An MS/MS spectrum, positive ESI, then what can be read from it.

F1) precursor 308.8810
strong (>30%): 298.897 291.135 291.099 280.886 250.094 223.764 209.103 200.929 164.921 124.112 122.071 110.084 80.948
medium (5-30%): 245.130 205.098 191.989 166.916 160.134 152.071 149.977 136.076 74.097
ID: Likely inorganic or metal-containing ion. This scan alone may not settle the call. Elutes at 0.8 min.

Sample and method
Source given for the study: environmental samples
Acquired on: Q Exactive
Run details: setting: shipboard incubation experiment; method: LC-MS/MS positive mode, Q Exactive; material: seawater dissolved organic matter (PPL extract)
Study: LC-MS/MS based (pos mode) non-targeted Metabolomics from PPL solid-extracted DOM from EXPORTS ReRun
Tags: dom, EXPORTS, Marine Metabolomics
